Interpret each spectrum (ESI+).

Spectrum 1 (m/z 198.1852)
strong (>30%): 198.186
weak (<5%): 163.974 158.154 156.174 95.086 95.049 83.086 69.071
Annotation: Ion C12H24NO+, likely [M+H]+ of C12H23NO; structure open. Elutes at 30.1 min.
Peak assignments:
69.071 C5H9+ loss of C7H15NO
83.086 C6H11+ loss of C6H13NO
95.049 C6H7O+ loss of C6H17N
95.086 C7H11+ loss of C5H13NO
156.174 C10H22N+ loss of C2H2O
158.154 C9H20NO+ loss of C3H4
198.186 C12H24NO+ (precursor)
Structure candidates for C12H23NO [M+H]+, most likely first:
Azacyclotridecan-2-one, O=C1CCCCCCCCCCCN1 (0.12)
N-(4-cyclohexylbutyl)acetamide, CC(=O)NCCCCC1CCCCC1 (0.03)
not listed (0.85)

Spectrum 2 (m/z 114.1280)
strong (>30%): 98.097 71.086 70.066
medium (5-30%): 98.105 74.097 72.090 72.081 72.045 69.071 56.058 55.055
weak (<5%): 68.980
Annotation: Ion formula probably C7H16N+. Elutes at 30.1 min.
Peak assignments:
55.055 C4H7+ loss of C3H9N
69.071 C5H9+ loss of C2H7N
70.066 C4H8N+ loss of C3H8
71.086 C5H11+ loss of C2H5N
72.081 C4H10N+ loss of C3H6
74.097 C4H12N+ loss of C3H4
98.097 C6H12N+ loss of CH4

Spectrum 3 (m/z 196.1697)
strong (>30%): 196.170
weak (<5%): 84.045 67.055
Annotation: Ion C12H22NO+, likely [M+H]+ of C12H21NO; structure open. Elutes at 30.1 min.
Peak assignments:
67.055 C5H7+ loss of C7H15NO
84.045 C4H6NO+ loss of C8H16
196.170 C12H22NO+ (precursor)

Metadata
Study organism: Water
Study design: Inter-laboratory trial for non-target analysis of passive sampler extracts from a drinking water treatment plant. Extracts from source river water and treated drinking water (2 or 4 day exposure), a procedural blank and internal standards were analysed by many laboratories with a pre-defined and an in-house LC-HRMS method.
Material: drinking water passive sampler extract
Method: in-house method, reversed-phase LC-HRMS
Tags: Network
MassIVE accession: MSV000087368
